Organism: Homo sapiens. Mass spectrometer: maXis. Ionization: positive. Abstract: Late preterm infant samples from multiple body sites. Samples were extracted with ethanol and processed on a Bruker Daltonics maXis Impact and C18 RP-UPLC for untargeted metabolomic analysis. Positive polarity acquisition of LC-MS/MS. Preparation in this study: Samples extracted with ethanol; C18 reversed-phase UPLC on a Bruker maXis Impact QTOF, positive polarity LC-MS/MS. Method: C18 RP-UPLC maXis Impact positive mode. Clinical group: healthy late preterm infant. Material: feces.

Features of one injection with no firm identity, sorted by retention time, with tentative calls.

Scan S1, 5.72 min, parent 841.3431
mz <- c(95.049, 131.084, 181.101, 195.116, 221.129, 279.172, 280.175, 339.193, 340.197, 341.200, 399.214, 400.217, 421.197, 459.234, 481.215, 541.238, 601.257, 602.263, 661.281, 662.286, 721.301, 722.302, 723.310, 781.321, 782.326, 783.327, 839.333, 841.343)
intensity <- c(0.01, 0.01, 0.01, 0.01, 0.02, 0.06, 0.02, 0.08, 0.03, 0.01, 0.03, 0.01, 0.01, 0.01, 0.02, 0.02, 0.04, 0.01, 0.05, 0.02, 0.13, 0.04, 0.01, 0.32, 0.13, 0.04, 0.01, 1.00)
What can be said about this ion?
Losses from the precursor: C2H4O2 to 781.321, C6H12O6 to 661.281.

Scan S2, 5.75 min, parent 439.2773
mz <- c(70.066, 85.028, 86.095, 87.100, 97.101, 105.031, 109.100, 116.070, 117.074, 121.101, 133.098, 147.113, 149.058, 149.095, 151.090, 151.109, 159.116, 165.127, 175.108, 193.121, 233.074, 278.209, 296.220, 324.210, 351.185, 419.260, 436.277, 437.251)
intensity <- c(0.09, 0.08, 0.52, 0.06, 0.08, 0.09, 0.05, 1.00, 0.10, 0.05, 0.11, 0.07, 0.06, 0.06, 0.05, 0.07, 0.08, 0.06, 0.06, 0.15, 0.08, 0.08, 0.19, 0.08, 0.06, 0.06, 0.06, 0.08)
ion <- c("C4H8N+", "C4H5O2+", "C5H12N+", NA, "C7H13+", "C2H5N2O3+", "C8H13+", "C5H10NO2+", NA, "C9H13+", "C5H13N2O2+", "C6H15N2O2+", NA, "C10H13O+", NA, "C5H15N2O3+", "C12H15+", "C11H17O+", "C7H15N2O3+", NA, NA, NA, "C17H30NO3+", NA, "C19H27O6+ (loss of C4H12N2)", NA, NA, NA)
What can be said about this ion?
Ion formula probably C23H39N2O6+.
Chance of each structure for C23H38N2O6 [M+H]+: CCC(C)C(NC(=O)CC1CCC(=O)C1CCCCCO)C(=O)N1CCCC1C(=O)O (in silico) 17% | something else 83%

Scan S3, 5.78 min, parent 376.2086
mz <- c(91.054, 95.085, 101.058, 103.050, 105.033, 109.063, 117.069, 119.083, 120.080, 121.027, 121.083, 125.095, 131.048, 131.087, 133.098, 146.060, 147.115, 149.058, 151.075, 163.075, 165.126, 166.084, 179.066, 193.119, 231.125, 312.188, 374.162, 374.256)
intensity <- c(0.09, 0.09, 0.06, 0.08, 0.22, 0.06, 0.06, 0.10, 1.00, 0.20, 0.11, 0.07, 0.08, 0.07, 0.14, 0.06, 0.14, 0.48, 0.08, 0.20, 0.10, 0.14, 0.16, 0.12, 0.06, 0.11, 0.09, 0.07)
ion <- c("C7H7+", "C7H11+", NA, NA, "C7H5O+", NA, "C9H9+", NA, "C8H10N+", "C7H5O2+", NA, "C8H13O+", NA, "C10H11+", NA, "C9H8NO+", NA, NA, "C9H11O2+", "C10H11O2+", "C11H17O+", NA, NA, NA, "C11H19O5+", NA, NA, NA)
Which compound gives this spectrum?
Ion formula probably C21H30NO5+. This scan alone may not settle the call.

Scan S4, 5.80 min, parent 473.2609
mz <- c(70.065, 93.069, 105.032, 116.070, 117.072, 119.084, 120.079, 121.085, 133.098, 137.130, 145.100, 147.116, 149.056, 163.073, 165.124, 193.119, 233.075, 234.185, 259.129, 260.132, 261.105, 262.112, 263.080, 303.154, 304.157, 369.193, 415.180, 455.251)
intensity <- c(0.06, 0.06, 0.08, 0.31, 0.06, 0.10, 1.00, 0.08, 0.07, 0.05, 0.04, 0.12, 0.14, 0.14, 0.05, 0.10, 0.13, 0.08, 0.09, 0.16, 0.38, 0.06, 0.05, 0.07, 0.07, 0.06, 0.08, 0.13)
ion <- c("C4H8N+", "C7H9+", "C7H5O+", "C5H10NO2+", NA, "C9H11+", NA, NA, "C5H13N2O2+", NA, "C11H13+", "C11H15+", "C4H9N2O4+", "C5H11N2O4+", "C6H17N2O3+", "C7H17N2O4+", NA, "C15H24NO+", "C11H19N2O5+", NA, NA, NA, NA, "C13H23N2O6+", "C17H22NO4+", NA, NA, "C26H35N2O5+ (loss of H2O)")
Identity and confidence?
Ion formula probably C26H37N2O6+. This scan alone may not settle the call.

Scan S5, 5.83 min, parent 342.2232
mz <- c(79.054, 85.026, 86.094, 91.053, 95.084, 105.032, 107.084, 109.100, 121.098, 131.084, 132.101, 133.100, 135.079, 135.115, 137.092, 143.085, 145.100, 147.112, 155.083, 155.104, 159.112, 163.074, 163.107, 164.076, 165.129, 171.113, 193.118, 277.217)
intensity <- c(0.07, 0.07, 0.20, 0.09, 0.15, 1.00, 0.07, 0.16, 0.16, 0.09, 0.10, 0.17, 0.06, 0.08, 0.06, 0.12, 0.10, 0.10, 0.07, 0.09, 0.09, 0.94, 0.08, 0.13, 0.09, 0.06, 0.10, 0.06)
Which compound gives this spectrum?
By mass alone: 163.107 C6H15N2O3+.

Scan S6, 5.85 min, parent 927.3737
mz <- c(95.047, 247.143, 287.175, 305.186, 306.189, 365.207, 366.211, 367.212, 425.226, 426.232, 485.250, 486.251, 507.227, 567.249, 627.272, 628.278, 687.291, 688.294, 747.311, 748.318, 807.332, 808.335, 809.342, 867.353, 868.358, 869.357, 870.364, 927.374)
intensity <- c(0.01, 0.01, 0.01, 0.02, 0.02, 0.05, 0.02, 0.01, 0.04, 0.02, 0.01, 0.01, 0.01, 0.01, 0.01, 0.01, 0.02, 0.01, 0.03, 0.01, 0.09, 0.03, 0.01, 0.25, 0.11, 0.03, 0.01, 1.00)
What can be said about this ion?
Losses from the precursor: C2H4O2 to 867.353, C6H12O6 to 747.311.

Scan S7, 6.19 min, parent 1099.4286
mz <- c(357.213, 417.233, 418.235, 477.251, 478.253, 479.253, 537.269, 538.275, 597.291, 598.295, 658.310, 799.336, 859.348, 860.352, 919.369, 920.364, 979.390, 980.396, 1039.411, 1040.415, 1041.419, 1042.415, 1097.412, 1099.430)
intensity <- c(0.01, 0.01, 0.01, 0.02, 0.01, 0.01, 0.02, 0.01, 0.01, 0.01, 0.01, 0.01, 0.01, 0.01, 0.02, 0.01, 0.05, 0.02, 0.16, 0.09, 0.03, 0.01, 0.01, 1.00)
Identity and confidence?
Losses from the precursor: C2H4O2 to 1039.411, C6H12O6 to 919.369.

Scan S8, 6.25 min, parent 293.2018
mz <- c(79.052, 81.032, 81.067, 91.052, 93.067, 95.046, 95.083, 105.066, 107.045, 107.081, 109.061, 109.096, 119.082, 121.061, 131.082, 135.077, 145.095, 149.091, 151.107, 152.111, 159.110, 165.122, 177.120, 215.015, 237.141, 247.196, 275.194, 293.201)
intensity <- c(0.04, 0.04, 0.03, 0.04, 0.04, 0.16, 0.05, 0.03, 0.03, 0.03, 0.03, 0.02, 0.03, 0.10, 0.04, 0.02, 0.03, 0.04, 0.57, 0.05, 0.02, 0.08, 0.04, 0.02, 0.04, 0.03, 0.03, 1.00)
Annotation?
Unassigned.

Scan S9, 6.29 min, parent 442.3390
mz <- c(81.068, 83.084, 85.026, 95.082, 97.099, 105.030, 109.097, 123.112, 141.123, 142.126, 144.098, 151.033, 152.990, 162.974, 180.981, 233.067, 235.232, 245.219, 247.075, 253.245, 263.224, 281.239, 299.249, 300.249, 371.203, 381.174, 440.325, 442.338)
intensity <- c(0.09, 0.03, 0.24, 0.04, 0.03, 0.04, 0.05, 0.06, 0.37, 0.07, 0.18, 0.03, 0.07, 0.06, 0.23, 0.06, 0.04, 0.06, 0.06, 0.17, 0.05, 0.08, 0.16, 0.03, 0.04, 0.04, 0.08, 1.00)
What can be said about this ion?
Ion formula probably C21H48NO8+. This spectrum alone may not be enough to confirm it.

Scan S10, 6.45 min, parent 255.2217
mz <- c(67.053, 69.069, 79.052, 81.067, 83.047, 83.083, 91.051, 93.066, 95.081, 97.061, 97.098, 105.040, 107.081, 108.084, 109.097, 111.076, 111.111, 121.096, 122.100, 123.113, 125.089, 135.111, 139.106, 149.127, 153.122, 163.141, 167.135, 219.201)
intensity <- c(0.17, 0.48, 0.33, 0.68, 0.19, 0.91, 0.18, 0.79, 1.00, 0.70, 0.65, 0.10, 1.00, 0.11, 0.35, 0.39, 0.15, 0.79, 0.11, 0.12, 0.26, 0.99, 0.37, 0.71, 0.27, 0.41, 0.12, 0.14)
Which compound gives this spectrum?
Losses from the precursor: 2 H2O to 219.201.

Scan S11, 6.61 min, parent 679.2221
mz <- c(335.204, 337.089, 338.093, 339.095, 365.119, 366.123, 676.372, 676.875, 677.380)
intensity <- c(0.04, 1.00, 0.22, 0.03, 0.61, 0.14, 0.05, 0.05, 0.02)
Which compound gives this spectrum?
Formula candidates: C32H39O16+ 0.43.

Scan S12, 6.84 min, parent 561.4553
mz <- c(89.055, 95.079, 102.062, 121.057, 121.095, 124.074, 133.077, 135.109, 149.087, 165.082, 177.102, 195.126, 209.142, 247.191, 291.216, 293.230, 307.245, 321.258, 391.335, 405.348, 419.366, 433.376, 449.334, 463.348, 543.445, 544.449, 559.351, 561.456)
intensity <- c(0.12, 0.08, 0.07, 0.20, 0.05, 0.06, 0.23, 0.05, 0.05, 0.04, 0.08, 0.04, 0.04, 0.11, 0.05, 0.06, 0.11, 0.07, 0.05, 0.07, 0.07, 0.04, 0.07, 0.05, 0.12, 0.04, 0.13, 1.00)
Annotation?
Losses from the precursor: H2O to 543.445.

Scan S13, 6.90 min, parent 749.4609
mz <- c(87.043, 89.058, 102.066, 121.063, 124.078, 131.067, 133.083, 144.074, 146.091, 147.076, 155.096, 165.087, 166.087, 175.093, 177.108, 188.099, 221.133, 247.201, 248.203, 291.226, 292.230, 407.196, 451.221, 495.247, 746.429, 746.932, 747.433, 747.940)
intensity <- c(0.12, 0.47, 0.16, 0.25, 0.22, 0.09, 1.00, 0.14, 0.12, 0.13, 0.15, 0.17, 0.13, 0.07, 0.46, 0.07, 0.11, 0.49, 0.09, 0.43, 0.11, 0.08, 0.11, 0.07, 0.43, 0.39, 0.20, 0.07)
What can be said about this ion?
By mass alone: 89.058 C4H9O2+, 87.043 C4H7O2+. Possible markers: 89.058 (polyethylene glycol unit).

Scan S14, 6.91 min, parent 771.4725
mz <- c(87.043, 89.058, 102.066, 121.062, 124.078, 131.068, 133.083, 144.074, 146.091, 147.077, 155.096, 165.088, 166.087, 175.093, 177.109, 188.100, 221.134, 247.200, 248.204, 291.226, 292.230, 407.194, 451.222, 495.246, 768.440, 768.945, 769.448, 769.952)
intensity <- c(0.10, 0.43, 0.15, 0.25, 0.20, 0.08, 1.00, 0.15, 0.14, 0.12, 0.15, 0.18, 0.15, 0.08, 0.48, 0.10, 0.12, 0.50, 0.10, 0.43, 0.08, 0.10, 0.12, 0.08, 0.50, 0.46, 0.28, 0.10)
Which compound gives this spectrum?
By mass alone: 146.091 C5H12N3O2+, 87.043 C4H7O2+.

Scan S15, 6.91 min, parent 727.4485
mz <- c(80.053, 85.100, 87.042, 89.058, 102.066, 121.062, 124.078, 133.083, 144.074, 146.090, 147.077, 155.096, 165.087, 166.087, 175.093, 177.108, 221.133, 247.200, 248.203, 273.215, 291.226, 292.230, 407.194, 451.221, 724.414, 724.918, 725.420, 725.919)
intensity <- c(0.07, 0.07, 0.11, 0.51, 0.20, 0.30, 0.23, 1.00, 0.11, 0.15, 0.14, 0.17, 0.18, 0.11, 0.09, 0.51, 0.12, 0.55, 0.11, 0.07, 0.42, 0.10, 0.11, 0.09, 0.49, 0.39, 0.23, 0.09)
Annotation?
By mass alone: 124.078 C7H10NO+, 89.058 C4H9O2+, 85.100 C6H13+. Possible markers: 89.058 (polyethylene glycol unit).

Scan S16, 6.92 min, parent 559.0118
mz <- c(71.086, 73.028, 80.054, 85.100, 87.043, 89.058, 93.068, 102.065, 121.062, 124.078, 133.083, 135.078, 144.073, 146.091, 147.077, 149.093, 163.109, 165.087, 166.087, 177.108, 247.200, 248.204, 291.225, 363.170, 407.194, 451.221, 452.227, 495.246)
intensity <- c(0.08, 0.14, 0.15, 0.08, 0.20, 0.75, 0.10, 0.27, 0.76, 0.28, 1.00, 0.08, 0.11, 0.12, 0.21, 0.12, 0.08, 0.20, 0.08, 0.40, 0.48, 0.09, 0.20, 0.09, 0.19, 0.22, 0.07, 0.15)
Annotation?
By mass alone: 124.078 C7H10NO+, 87.043 C4H7O2+, 85.100 C6H13+, 73.028 C3H5O2+, 71.086 C5H11+.

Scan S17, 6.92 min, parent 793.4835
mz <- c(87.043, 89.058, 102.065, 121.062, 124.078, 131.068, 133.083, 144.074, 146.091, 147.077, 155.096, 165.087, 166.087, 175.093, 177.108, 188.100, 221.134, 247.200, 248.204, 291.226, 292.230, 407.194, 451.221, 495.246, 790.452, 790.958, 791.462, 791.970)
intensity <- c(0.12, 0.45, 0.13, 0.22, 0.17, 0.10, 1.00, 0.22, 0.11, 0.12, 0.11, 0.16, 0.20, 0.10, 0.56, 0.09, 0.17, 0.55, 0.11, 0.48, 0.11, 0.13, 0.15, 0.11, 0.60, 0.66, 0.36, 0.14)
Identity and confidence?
By mass alone: 87.043 C4H7O2+.

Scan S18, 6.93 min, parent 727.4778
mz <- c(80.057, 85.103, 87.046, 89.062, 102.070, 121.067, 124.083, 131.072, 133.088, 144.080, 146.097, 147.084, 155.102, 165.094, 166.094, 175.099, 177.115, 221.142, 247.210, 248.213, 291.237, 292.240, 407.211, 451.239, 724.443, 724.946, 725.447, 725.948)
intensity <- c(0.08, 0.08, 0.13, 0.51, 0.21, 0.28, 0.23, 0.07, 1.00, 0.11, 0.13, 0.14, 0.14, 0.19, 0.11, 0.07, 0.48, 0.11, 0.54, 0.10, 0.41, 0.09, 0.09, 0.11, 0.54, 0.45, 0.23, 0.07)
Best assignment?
By mass alone: 89.062 C4H9O2+, 87.046 C4H7O2+, 85.103 C6H13+. Possible markers: 89.062 (polyethylene glycol unit).

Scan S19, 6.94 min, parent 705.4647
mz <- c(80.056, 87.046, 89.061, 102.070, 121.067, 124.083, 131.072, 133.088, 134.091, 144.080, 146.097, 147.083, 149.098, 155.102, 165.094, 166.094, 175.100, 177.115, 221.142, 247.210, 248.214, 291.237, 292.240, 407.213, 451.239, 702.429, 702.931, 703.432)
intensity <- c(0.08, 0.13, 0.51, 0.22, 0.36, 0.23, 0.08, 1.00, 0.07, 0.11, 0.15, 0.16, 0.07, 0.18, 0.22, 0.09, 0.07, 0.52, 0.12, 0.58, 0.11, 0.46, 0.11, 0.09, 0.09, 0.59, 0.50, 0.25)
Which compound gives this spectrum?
By mass alone: 89.061 C4H9O2+, 87.046 C4H7O2+. Possible markers: 89.061 (polyethylene glycol unit).
